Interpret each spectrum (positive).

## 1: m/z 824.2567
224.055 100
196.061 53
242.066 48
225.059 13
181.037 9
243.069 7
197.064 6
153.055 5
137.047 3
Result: Likely formula C16H21NO11 ([2M+NH4]+, ion C32H46N3O22+). This ion alone may not settle the call. tR 93 s.
Assigned peaks: 153.055 C8H9O3+; 196.061 C9H10NO4+; 224.055 C10H10NO5+; 242.066 C10H12NO6+

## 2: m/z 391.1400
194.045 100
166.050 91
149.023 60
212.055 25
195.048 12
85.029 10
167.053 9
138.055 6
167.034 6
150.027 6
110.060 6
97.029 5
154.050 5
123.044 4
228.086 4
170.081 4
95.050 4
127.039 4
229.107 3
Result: By mass alone: 110.060 C6H8NO+, 85.029 C4H5O2+. tR 93 s.

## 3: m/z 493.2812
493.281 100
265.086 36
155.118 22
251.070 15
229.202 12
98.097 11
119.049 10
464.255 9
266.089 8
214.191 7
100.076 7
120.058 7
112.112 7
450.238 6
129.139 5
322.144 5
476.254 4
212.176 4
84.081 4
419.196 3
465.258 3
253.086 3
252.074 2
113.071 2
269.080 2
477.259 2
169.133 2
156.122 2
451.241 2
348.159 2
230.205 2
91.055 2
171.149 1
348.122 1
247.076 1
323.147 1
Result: [M+H]+ of C28H36N4O4; a weak lead is O=C1C2c3cc(ccc3OC2c2ccc(O)cc2)C2CC(O)=NCCCN1CCCCNCCCN2 or something close to it. tR 94 s.
Assigned peaks: 84.081 C5H10N+; 91.055 C7H7+; 98.097 C6H12N+; 100.076 C5H10NO+; 112.112 C7H14N+; 113.071 C5H9N2O+; 119.049 C8H7O+; 120.058 C8H8O+•; 129.139 C7H17N2+; 155.118 C8H15N2O+; 169.133 C9H17N2O+; 171.149 C9H19N2O+; 212.176 C11H22N3O+; 214.191 C11H24N3O+; 229.202 C11H25N4O+; 251.070 C16H11O3+; 253.086 C16H13O3+; 265.086 C17H13O3+; 322.144 C20H20NO3+ (loss of C8H17N3O); 348.159 C22H22NO3+ (loss of C6H15N3O); 419.196 C25H27N2O4+ (loss of C3H10N2); 450.238 C26H32N3O4+ (loss of C2H5N); 464.255 C27H34N3O4+ (loss of CH3N); 476.254 C28H34N3O4+ (loss of NH3); 493.281 C28H37N4O4+ (precursor)
Possible structures for C28H36N4O4 [M+H]+ (probability): O=C1C2c3cc(ccc3OC2c2ccc(O)cc2)C2CC(O)=NCCCN1CCCCNCCCN2 (35%); O=C1CC2NCCCNCCCCN(CCCN1)C(=O)C=Cc1ccc(O)c(c1)Oc1ccc2cc1 (12%); O=C1CC2NCCCNCCCCN(CCCN1)C(=O)C1c3c(cccc32)OC1c1ccc(O)cc1 (11%); O=C1CC2NCCCCNCCCN(CCCN1)C(=O)C1c3cc2ccc3OC1c1ccc(O)cc1 (6%); none of these (36%)

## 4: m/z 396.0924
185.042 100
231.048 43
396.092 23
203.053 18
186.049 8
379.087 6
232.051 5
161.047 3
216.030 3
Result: Likely DIMBOA + O-Hex, COc1ccc2c(c1)OC(OC1OC(CO)C(O)C(O)C1O)C(=O)N2O or a close isomer (C15H19NO10, [M+Na]+). tR 94 s.
Assigned peaks: 185.042 C6H10NaO5+; 203.053 C6H12NaO6+ (loss of C9H7NO4); 231.048 C7H12NaO7+ (loss of C8H7NO3); 396.092 C15H19NNaO10+ (precursor)
Possible structures for C15H19NO10 [M+Na]+ (probability): DIMBOA + O-Hex, COc1ccc2c(c1)OC(OC1OC(CO)C(O)C(O)C1O)C(=O)N2O (85%); none of these (15%)

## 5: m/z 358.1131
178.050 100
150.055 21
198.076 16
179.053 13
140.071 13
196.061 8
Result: Likely HMBOA + O-Hex, COc1ccc2c(c1)OC(OC1OC(CO)C(O)C(O)C1O)C(=O)N2 or a close isomer (C15H19NO9, [M+H]+). tR 94 s.
Assigned peaks: 140.071 C7H10NO2+; 150.055 C8H8NO2+; 178.050 C9H8NO3+ (loss of C6H12O6); 196.061 C9H10NO4+ (loss of C6H10O5); 198.076 C9H12NO4+ (loss of C6H8O5)
Possible structures for C15H19NO9 [M+H]+ (probability): HMBOA + O-Hex, COc1ccc2c(c1)OC(OC1OC(CO)C(O)C(O)C1O)C(=O)N2 (74%); COc1ccc2c(c1)OC(C1OC(CO)C(O)C(O)C1O)C(=O)N2O (3%); none of these (23%)

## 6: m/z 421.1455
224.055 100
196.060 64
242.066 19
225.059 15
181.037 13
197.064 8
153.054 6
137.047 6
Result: Likely COc1ccc2c(c1OC)OC(OC1OC(CO)C(O)C(O)C1O)C(=O)N2O or a close isomer (C16H21NO11, [M+NH4]+). Class: Organooxygen compounds. tR 94 s.
Assigned peaks: 153.054 C8H9O3+; 181.037 C8H7NO4+•; 196.060 C9H10NO4+; 224.055 C10H10NO5+ (loss of C6H15NO6); 242.066 C10H12NO6+ (loss of C6H13NO5)
Possible structures for C16H21NO11 [M+NH4]+ (probability): COc1ccc2c(c1OC)OC(OC1OC(CO)C(O)C(O)C1O)C(=O)N2O (72%); none of these (28%)

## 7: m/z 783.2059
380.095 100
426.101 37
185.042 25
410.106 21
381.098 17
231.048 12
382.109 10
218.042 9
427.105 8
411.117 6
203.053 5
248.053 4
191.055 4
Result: Tentative composition C31H40N2NaO20+. This ion alone may not settle the call. tR 96 s.
Assigned peaks: 185.042 C6H10NaO5+; 191.055 C7H11O6+; 203.053 C6H12NaO6+; 218.042 C9H9NNaO4+; 231.048 C7H12NaO7+; 248.053 C10H11NNaO5+; 380.095 C15H19NNaO9+; 382.109 C24H16NO4+; 410.106 C16H21NNaO10+; 426.101 C16H21NNaO11+

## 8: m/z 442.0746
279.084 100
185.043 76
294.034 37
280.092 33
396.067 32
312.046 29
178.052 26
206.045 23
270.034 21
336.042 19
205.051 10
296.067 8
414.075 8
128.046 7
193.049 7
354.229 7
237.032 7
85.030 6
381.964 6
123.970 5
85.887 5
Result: Tentative composition C16H21KNO11+. This ion alone may not settle the call. tR 97 s.

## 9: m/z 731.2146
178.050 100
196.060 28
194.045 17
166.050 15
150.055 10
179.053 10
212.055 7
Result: Tentative formulas, best first: C27H43N2O19S+, score 0.50; C22H43N4O21S+, score 0.44. Assuming C27H43N2O19S+: main product ions: 212.055 C9H10NO5+, 196.060 C9H10NO4+, 194.045 C9H8NO4+, 178.050 C9H8NO3+, 166.050 C8H8NO3+, 150.055 C8H8NO2+. tR 97 s.

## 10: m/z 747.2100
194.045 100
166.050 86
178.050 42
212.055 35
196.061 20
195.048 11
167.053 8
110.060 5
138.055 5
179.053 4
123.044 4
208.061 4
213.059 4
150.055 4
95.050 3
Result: Tentative composition C30H39N2O20+. tR 98 s.
Assigned peaks: 110.060 C6H8NO+; 123.044 C7H7O2+; 138.055 C7H8NO2+; 166.050 C8H8NO3+; 178.050 C9H8NO3+; 194.045 C9H8NO4+; 196.061 C9H10NO4+; 212.055 C9H10NO5+
Possible structures for C15H19NO10 [2M+H]+ (probability): DIMBOA + O-Hex, COc1ccc2c(c1)OC(OC1OC(CO)C(O)C(O)C1O)C(=O)N2O (30%); none of these (70%)

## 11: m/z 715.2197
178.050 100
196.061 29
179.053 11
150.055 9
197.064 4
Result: Tentative composition C30H39N2O18+. tR 98 s.
Assigned peaks: 150.055 C8H8NO2+; 178.050 C9H8NO3+; 196.061 C9H10NO4+
Possible structures for C15H19NO9 [2M+H]+ (probability): HMBOA + O-Hex, COc1ccc2c(c1)OC(OC1OC(CO)C(O)C(O)C1O)C(=O)N2 (30%); COc1ccc2c(c1)OC(C1OC(CO)C(O)C(O)C1O)C(=O)N2O (3%); CON1C(=O)C(OC2OC(CO)C(O)C(O)C2O)Oc2ccccc21 (3%); none of these (64%)

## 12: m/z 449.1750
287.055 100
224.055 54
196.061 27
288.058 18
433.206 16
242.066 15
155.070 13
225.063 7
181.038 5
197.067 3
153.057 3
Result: Tentative composition C18H29N2O11+. tR 98 s.
Assigned peaks: 155.070 C8H11O3+; 196.061 C9H10NO4+; 224.055 C10H10NO5+; 242.066 C10H12NO6+; 287.055 C15H11O6+ (loss of C3H18N2O5)

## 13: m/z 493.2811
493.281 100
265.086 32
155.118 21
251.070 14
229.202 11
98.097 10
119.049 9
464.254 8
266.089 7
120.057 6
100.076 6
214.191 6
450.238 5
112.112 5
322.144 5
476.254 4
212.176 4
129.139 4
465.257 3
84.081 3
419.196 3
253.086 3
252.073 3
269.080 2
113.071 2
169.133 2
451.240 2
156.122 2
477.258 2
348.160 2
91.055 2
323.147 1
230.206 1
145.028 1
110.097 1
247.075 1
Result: [M+H]+ of C28H36N4O4; a weak lead is O=C1C2c3cc(ccc3OC2c2ccc(O)cc2)C2CC(O)=NCCCN1CCCCNCCCN2 or something close to it. Class: 2-arylbenzofuran flavonoids. tR 99 s.
Assigned peaks: 84.081 C5H10N+; 91.055 C7H7+; 98.097 C6H12N+; 100.076 C5H10NO+; 112.112 C7H14N+; 113.071 C5H9N2O+; 119.049 C8H7O+; 120.057 C8H8O+•; 129.139 C7H17N2+; 145.028 C9H5O2+; 155.118 C8H15N2O+; 169.133 C9H17N2O+; 212.176 C11H22N3O+; 214.191 C11H24N3O+; 229.202 C11H25N4O+; 251.070 C16H11O3+; 253.086 C16H13O3+; 265.086 C17H13O3+; 322.144 C20H20NO3+ (loss of C8H17N3O); 348.160 C22H22NO3+ (loss of C6H15N3O); 419.196 C25H27N2O4+ (loss of C3H10N2); 450.238 C26H32N3O4+ (loss of C2H5N); 464.254 C27H34N3O4+ (loss of CH3N); 476.254 C28H34N3O4+ (loss of NH3); 493.281 C28H37N4O4+ (precursor)
Possible structures for C28H36N4O4 [M+H]+ (probability): O=C1C2c3cc(ccc3OC2c2ccc(O)cc2)C2CC(O)=NCCCN1CCCCNCCCN2 (35%); O=C1CC2NCCCNCCCCN(CCCN1)C(=O)C=Cc1ccc(O)c(c1)Oc1ccc2cc1 (12%); O=C1CC2NCCCNCCCCN(CCCN1)C(=O)C1c3c(cccc32)OC1c1ccc(O)cc1 (11%); O=C1CC2NCCCCNCCCN(CCCN1)C(=O)C1c3cc2ccc3OC1c1ccc(O)cc1 (6%); none of these (36%)

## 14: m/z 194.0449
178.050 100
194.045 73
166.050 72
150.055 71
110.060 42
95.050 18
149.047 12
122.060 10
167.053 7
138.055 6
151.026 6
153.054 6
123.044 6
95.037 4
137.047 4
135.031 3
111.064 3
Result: The ion is C9H8NO4+. tR 100 s.
Assigned peaks: 95.050 C6H7O+ (loss of C3HNO3); 110.060 C6H8NO+ (loss of C3O3); 122.060 C7H8NO+ (loss of C2O3); 123.044 C7H7O2+ (loss of C2HNO2); 138.055 C7H8NO2+ (loss of C2O2); 149.047 C8H7NO2+•; 150.055 C8H8NO2+ (loss of CO2); 166.050 C8H8NO3+ (loss of CO); 194.045 C9H8NO4+ (precursor)

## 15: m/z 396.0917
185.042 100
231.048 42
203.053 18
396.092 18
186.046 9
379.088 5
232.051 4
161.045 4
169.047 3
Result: Likely DIMBOA + O-Hex, COc1ccc2c(c1)OC(OC1OC(CO)C(O)C(O)C1O)C(=O)N2O or a close isomer (C15H19NO10, [M+Na]+). tR 100 s.
Assigned peaks: 185.042 C6H10NaO5+; 203.053 C6H12NaO6+ (loss of C9H7NO4); 231.048 C7H12NaO7+ (loss of C8H7NO3); 396.092 C15H19NNaO10+ (precursor)
Possible structures for C15H19NO10 [M+Na]+ (probability): DIMBOA + O-Hex, COc1ccc2c(c1)OC(OC1OC(CO)C(O)C(O)C1O)C(=O)N2O (85%); none of these (15%)

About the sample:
Organism or sample type: Zea mays
Instrument: Q-Exactive
Health: healthy
Method: Q-Exactive LC-MS/MS
Data set: 3D-Maize I
